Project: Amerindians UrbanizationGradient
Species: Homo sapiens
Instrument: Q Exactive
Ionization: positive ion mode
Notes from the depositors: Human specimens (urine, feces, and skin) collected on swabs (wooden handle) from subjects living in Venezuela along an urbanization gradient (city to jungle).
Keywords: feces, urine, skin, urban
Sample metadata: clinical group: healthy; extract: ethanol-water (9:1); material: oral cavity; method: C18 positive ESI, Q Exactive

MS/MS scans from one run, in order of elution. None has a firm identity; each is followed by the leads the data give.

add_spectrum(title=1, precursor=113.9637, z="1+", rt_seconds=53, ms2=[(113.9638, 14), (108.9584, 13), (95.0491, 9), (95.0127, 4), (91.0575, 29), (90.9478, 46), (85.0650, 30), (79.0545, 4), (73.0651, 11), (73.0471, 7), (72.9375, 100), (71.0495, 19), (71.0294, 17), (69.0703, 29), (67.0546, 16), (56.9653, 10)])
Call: Likely iron adduct ion: FeC2H4NO+. This scan alone may not settle the call. (p = 0.95)

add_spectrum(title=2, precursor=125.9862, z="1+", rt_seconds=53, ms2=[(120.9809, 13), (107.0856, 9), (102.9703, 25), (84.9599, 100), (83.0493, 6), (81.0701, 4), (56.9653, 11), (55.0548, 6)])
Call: Likely calcium adduct ion: CaC3H4NO2+. (p = 0.65)

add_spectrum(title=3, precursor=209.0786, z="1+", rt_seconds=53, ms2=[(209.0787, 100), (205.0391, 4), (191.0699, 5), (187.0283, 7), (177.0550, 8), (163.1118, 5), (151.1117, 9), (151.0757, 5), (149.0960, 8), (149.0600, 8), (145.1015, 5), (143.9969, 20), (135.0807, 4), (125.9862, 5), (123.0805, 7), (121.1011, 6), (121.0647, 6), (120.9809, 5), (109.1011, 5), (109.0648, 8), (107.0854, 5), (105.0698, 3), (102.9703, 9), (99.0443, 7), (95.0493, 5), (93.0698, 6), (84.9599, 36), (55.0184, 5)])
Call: Ion formula probably C9H14NaO4+.

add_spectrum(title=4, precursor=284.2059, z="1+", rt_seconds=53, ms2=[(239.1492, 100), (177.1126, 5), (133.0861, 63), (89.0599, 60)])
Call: Tentatively 3,6,9,12,15-Pentaoxaheptadecan-1-ol, CCOCCOCCOCCOCCOCCO (C12H26O6, [M+NH4]+). Class: Organooxygen compounds. (p = 0.53).
Chance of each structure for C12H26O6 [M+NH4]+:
3,6,9,12,15-Pentaoxaheptadecan-1-ol, CCOCCOCCOCCOCCOCCO 53%
none of these 47%
Peak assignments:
89.0599 = C4H9O2+ (loss of C8H21NO4)
239.1492 = C10H23O6+ (loss of C2H7N)

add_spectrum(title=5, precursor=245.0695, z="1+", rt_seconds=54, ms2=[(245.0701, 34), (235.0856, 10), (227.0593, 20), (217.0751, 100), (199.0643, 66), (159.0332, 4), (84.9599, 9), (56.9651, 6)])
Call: Reads as metal adduct ion. (p = 0.85)

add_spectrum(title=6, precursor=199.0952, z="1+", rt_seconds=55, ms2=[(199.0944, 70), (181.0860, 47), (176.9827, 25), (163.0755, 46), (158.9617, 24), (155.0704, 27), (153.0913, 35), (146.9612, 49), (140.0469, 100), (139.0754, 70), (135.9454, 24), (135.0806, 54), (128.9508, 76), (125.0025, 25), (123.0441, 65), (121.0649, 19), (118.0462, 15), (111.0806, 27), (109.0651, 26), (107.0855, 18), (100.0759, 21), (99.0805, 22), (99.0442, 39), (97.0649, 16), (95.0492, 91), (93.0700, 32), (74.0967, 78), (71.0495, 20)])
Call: Mass differences fit H2O to 181.0860, C2H4O2 to 139.0754. Small ions: 109.0651 C7H9O+, 107.0855 C8H11+, 93.0700 C7H9+, 71.0495 C4H7O+. No confident formula. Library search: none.

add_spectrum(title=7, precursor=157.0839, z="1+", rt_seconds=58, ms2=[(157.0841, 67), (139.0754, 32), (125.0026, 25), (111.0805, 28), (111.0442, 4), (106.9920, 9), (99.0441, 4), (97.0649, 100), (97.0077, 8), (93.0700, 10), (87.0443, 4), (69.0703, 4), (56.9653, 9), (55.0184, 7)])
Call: Ion formula probably C6H14NaO3+. This ion alone may not settle the call. (p = 0.63).
Peak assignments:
55.0184 = C3H3O+ (loss of C3H11NaO2)
69.0703 = C5H9+ (loss of CH5NaO3)
87.0443 = C4H7O2+ (loss of C2H7NaO)
97.0649 = C6H9O+ (loss of H5NaO2)
157.0841 = precursor

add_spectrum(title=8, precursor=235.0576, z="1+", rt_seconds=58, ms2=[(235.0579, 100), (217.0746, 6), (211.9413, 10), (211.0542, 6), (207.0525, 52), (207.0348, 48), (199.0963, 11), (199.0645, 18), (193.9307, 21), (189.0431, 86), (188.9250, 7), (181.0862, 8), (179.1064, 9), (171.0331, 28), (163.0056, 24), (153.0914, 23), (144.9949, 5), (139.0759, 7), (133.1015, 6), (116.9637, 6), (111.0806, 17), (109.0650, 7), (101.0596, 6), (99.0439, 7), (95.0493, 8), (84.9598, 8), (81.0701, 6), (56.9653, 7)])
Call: Ion formula probably C10H12NaO5+. This scan alone may not settle the call. Some main peaks are unassigned, so the spectrum may be mixed.

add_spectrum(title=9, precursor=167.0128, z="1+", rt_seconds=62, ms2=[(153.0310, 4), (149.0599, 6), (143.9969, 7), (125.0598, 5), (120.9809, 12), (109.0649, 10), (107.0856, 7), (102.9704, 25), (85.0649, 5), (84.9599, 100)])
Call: Reads as inorganic or metal-containing ion. (p = 0.80)

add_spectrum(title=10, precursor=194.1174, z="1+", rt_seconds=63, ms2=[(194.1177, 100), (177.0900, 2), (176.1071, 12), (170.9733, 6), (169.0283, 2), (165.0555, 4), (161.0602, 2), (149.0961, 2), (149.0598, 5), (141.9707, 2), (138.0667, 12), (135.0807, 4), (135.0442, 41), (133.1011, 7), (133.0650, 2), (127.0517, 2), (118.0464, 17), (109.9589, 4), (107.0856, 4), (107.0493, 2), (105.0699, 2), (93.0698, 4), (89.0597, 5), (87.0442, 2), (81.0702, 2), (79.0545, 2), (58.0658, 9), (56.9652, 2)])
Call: Ion C11H16NO2+, likely [M+H]+ of C11H15NO2; structure open. (p = 0.82).
Peak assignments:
58.0658 = C3H8N+ (loss of C8H8O2)
79.0545 = C6H7+ (loss of C5H9NO2)
81.0702 = C6H9+ (loss of C5H7NO2)
87.0442 = C4H7O2+ (loss of C7H9N)
93.0698 = C7H9+ (loss of C4H7NO2)
105.0699 = C8H9+ (loss of C3H7NO2)
107.0493 = C7H7O+ (loss of C4H9NO)
107.0856 = C8H11+ (loss of C3H5NO2)
133.0650 = C9H9O+ (loss of C2H7NO)
135.0442 = C8H7O2+ (loss of C3H9N)
135.0807 = C9H11O+ (loss of C2H5NO)
149.0598 = C9H9O2+ (loss of C2H7N)
149.0961 = C10H13O+ (loss of CH3NO)
176.1071 = C11H14NO+ (loss of H2O)
194.1177 = precursor

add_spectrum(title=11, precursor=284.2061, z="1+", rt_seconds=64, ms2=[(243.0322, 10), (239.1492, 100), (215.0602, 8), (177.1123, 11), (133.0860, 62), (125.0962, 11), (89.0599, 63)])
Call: Tentatively 3,6,9,12,15-Pentaoxaheptadecan-1-ol, CCOCCOCCOCCOCCOCCO (C12H26O6, [M+NH4]+). Class: Organooxygen compounds. (p = 0.53).
Chance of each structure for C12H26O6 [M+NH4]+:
3,6,9,12,15-Pentaoxaheptadecan-1-ol, CCOCCOCCOCCOCCOCCO 53%
none of these 47%
Peak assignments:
89.0599 = C4H9O2+ (loss of C8H21NO4)
239.1492 = C10H23O6+ (loss of C2H7N)

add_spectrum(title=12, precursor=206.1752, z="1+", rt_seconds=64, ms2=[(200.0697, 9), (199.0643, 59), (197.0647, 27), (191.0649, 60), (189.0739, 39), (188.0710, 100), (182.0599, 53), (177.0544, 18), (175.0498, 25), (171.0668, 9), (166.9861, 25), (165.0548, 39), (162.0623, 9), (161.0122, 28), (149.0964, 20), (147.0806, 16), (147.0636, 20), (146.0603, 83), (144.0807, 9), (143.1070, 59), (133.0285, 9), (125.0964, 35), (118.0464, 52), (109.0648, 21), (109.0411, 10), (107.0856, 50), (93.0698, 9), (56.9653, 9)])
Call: Ion C10H24NO3+, likely [M+NH4]+ of C10H20O3; structure open. Some main peaks are unassigned, so the spectrum may be mixed.

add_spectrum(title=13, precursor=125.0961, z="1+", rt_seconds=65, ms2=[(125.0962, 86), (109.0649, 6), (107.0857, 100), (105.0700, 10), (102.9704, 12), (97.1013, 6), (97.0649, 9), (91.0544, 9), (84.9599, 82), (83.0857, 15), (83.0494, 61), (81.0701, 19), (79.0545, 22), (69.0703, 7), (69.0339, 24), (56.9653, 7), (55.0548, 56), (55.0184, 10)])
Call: Ion C8H13O+, likely [M+H]+ of C8H12O; structure open. (p = 0.75).
Peak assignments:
55.0184 = C3H3O+ (loss of C5H10)
55.0548 = C4H7+ (loss of C4H6O)
69.0339 = C4H5O+ (loss of C4H8)
69.0703 = C5H9+ (loss of C3H4O)
79.0545 = C6H7+ (loss of C2H6O)
81.0701 = C6H9+ (loss of C2H4O)
83.0494 = C5H7O+ (loss of C3H6)
83.0857 = C6H11+ (loss of C2H2O)
91.0544 = C7H7+ (loss of CH6O)
97.0649 = C6H9O+ (loss of C2H4)
97.1013 = C7H13+ (loss of CO)
107.0857 = C8H11+ (loss of H2O)
109.0649 = C7H9O+ (loss of CH4)

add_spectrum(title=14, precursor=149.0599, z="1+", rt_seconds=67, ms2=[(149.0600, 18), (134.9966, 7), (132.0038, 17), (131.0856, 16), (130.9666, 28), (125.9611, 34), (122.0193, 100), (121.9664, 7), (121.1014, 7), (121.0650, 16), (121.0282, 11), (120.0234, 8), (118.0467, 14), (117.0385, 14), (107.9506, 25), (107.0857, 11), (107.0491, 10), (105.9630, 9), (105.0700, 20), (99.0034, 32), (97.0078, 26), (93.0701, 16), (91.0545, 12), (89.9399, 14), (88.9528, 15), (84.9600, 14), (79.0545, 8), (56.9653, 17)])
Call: Ion formula probably C9H9O2+. This scan alone may not settle the call. Some main peaks are unassigned, so the spectrum may be mixed.

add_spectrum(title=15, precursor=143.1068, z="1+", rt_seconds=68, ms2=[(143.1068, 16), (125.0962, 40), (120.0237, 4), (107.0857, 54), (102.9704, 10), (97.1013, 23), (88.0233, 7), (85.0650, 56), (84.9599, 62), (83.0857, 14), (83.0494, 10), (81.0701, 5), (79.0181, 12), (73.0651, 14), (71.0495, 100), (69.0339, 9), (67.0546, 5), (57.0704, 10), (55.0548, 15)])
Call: Ion C8H15O2+, likely [M+H]+ of C8H14O2; structure open. (p = 0.89).
Peak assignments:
55.0548 = C4H7+ (loss of C4H8O2)
57.0704 = C4H9+ (loss of C4H6O2)
67.0546 = C5H7+ (loss of C3H8O2)
69.0339 = C4H5O+ (loss of C4H10O)
71.0495 = C4H7O+ (loss of C4H8O)
73.0651 = C4H9O+ (loss of C4H6O)
81.0701 = C6H9+ (loss of C2H6O2)
83.0494 = C5H7O+ (loss of C3H8O)
83.0857 = C6H11+ (loss of C2H4O2)
85.0650 = C5H9O+ (loss of C3H6O)
97.1013 = C7H13+ (loss of CH2O2)
107.0857 = C8H11+ (loss of 2 H2O)
143.1068 = precursor

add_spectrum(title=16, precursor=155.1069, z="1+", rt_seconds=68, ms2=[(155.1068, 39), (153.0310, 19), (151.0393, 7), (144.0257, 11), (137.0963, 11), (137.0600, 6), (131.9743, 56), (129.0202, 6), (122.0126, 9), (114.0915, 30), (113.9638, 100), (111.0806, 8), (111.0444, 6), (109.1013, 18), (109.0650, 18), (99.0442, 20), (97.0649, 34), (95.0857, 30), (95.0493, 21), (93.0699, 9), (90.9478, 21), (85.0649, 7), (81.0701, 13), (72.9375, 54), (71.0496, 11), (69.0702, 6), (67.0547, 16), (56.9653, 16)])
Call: Ion C9H15O2+, likely [M+H]+ of C9H14O2; structure open. Some main peaks are unassigned, so the spectrum may be mixed.

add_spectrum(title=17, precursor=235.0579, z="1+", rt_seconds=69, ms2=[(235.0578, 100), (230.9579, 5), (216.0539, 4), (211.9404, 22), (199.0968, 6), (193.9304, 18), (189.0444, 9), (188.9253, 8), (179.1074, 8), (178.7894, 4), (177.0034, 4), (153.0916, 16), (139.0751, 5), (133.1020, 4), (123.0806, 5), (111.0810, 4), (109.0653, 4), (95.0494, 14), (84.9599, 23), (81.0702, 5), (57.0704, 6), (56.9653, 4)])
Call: Ion formula probably C10H12NaO5+. This scan alone may not settle the call.

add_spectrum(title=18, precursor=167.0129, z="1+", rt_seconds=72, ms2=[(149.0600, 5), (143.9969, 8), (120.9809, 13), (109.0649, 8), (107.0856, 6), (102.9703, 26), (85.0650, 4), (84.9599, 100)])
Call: Reads as inorganic or metal-containing ion. (p = 0.80)

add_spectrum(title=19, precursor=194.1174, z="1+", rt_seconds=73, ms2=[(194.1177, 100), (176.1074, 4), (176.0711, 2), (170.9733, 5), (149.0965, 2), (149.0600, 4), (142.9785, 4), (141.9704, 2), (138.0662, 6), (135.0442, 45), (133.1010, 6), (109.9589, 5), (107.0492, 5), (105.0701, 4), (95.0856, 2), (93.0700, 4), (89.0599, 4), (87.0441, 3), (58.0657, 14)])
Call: Ion C11H16NO2+, likely [M+H]+ of C11H15NO2; structure open. (p = 0.78).
Peak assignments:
58.0657 = C3H8N+ (loss of C8H8O2)
87.0441 = C4H7O2+ (loss of C7H9N)
93.0700 = C7H9+ (loss of C4H7NO2)
95.0856 = C7H11+ (loss of C4H5NO2)
105.0701 = C8H9+ (loss of C3H7NO2)
107.0492 = C7H7O+ (loss of C4H9NO)
135.0442 = C8H7O2+ (loss of C3H9N)
149.0600 = C9H9O2+ (loss of C2H7N)
149.0965 = C10H13O+ (loss of CH3NO)
176.1074 = C11H14NO+ (loss of H2O)
194.1177 = precursor
